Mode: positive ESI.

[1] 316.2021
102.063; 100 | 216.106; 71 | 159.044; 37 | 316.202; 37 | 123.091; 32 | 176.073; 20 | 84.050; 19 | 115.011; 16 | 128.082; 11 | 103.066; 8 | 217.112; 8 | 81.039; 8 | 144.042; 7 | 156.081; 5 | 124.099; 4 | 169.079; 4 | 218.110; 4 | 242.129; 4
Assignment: Low-mass fragments fit 128.082 C5H10N3O+, 123.091 C7H11N2+. tR 0.2 min.

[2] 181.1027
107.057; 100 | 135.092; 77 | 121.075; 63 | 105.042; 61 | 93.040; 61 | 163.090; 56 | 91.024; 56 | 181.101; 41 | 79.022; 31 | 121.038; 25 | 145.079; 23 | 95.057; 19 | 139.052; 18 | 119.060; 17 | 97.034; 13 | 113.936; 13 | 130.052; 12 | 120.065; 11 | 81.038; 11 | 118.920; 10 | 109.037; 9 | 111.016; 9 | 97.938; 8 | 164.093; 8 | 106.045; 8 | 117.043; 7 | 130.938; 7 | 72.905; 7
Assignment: No annotation. tR 0.6 min.

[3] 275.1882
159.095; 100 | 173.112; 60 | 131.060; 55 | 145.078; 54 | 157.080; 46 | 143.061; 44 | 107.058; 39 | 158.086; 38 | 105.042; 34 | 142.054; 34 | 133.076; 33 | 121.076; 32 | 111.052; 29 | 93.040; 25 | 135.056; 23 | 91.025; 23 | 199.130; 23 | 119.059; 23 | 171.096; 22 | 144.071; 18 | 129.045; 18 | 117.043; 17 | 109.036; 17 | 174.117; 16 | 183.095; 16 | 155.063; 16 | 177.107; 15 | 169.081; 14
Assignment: Low-mass fragments fit 133.076 C8H9N2+, 129.045 C8H5N2+, 121.076 C7H9N2+. tR 0.8 min.

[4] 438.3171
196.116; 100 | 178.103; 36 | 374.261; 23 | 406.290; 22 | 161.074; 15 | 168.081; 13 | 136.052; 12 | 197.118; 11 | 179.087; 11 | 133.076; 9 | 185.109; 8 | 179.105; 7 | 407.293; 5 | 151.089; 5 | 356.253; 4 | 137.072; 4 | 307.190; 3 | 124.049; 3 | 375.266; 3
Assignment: Neutral losses: CH4O to 406.290. Low-mass fragments fit 168.081 C12H10N+, 133.076 C8H9N2+. tR 1.2 min.

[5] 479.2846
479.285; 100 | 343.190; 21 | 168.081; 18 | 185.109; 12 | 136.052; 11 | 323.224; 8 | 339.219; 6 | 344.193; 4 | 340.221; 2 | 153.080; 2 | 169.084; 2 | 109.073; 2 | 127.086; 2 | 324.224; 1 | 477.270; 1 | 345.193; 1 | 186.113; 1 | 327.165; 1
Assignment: Low-mass fragments fit 168.081 C12H10N+, 127.086 C6H11N2O+. tR 1.5 min.

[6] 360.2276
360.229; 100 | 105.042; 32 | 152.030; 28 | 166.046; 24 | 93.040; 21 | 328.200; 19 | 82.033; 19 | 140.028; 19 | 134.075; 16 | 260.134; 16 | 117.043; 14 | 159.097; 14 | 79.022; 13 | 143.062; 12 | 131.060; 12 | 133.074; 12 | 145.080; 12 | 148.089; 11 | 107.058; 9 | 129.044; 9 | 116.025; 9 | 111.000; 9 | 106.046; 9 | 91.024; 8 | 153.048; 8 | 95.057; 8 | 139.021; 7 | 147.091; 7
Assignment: Neutral losses: CH4O to 328.200. Low-mass fragments fit 131.060 C8H7N2+. tR 2.4 min.

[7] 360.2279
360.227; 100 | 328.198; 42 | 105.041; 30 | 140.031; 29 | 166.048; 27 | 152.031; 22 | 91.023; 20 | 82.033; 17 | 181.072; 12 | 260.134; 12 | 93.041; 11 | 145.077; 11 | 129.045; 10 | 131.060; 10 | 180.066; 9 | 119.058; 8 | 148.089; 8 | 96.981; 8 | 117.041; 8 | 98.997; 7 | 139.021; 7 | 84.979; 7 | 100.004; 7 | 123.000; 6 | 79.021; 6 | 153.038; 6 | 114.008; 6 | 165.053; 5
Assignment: Low-mass fragments fit 131.060 C8H7N2+, 129.045 C8H5N2+. tR 2.5 min.

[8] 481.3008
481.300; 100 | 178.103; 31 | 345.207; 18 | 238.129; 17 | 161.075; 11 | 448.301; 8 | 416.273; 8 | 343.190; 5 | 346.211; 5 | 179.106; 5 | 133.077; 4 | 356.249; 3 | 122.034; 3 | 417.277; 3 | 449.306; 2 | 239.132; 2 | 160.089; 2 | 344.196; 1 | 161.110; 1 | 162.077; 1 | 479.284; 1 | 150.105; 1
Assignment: Low-mass fragments fit 133.077 C8H9N2+, 122.034 C5H4N3O+. tR 2.5 min.

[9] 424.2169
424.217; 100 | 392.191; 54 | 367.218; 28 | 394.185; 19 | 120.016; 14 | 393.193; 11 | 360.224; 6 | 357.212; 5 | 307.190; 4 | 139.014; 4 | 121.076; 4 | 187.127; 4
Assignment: Neutral losses: CH4O to 392.191. Low-mass fragments fit 139.014 C5H3N2O3+, 121.076 C7H9N2+. tR 2.9 min.

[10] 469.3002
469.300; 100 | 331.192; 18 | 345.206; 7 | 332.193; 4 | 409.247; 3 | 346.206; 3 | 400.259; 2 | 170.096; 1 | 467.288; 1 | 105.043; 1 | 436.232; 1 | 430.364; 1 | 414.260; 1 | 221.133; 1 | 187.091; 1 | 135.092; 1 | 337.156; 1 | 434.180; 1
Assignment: Low-mass fragments fit 170.096 C12H12N+, 135.092 C8H11N2+. tR 3.0 min.

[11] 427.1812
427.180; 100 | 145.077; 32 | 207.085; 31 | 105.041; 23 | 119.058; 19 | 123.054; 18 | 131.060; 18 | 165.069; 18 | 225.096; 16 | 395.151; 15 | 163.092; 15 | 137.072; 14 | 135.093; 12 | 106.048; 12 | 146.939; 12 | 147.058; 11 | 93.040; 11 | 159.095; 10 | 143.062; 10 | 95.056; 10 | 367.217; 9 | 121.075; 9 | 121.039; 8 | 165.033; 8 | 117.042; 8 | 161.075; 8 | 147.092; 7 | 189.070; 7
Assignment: Low-mass fragments fit 147.092 C9H11N2+. tR 3.0 min.

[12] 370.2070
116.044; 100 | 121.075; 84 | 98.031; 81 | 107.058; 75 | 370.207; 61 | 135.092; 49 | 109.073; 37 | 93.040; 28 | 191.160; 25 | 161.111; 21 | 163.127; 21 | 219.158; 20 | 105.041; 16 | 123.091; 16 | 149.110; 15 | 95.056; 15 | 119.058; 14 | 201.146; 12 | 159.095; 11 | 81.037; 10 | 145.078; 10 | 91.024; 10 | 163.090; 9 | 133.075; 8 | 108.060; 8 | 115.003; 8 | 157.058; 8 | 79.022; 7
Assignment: Low-mass fragments fit 135.092 C8H11N2+, 123.091 C7H11N2+. tR 3.1 min.

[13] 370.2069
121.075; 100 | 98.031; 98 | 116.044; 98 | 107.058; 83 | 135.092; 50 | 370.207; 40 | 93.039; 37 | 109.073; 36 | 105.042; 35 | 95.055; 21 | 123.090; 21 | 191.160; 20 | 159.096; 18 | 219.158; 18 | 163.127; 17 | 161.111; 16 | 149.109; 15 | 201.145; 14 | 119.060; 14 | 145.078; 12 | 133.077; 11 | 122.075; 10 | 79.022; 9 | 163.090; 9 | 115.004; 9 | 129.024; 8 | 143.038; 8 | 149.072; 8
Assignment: Low-mass fragments fit 135.092 C8H11N2+, 119.060 C7H7N2+. tR 3.2 min.

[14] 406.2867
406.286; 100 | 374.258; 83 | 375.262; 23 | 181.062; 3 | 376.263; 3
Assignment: [M+H]+ of C26H35N3O; a weak lead is CCCC1CCCCCCCc2cc1c(CC=C1N=C(c3ccc[nH]3)C=C1OC)[nH]2 or something close to it. tR 3.4 min.
Assigned peaks: 374.258 C25H32N3+ (loss of CH4O); 406.286 precursor

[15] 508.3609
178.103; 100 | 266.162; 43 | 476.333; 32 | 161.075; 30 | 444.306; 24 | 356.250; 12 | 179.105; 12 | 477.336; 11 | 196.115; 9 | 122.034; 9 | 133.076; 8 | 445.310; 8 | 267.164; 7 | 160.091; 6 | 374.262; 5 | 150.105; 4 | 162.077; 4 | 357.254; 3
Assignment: Neutral losses: CH4O to 476.333. Low-mass fragments fit 133.076 C8H9N2+. tR 3.4 min.

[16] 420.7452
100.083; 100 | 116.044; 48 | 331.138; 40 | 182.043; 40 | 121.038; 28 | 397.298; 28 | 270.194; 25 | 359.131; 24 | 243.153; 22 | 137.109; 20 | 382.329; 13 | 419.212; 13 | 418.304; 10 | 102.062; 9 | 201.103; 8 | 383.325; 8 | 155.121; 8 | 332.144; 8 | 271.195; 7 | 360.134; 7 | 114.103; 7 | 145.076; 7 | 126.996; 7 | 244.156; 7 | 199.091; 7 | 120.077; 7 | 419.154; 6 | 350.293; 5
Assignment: Low-mass fragments fit 145.076 C9H9N2+, 114.103 C5H12N3+. tR 3.6 min.

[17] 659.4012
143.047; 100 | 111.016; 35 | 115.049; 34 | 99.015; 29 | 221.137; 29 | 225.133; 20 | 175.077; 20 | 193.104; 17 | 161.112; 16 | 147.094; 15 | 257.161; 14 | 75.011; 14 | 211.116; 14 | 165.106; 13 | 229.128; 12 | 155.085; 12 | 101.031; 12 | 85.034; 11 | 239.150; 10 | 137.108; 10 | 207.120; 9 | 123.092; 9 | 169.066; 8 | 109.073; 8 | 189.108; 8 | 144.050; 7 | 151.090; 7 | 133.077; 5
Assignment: Low-mass fragments fit 155.085 C12H11+, 123.092 C7H11N2+. tR 3.7 min.

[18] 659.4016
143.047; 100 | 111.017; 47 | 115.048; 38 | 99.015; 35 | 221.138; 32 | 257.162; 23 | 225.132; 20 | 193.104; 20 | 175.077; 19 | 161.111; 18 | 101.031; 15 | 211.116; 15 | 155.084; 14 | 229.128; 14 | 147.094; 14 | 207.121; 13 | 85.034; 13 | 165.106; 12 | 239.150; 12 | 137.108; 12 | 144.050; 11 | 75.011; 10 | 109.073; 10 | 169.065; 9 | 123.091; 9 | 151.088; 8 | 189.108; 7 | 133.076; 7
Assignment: Low-mass fragments fit 133.076 C8H9N2+, 123.091 C7H11N2+. tR 3.7 min.

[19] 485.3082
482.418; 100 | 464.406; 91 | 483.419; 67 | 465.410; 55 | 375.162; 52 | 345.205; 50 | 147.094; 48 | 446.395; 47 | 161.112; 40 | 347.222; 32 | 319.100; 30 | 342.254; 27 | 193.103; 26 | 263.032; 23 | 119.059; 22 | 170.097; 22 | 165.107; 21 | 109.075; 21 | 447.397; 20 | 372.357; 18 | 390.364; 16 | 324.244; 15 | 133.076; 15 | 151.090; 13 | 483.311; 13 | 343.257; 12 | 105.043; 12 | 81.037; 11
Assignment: Low-mass fragments fit 170.097 C12H12N+, 133.076 C8H9N2+. tR 3.7 min.

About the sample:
Organism or sample type: Moorena bouillonii
Instrument: impact HD
Sample: setting: Saipan; material: cyanobacterial biomass; extract: dichloromethane-methanol (2:1); latitude and longitude as deposited: 15.16 N, 145.70 E; shrimp association: shrimp
Project: Moorena bouillonii extracts
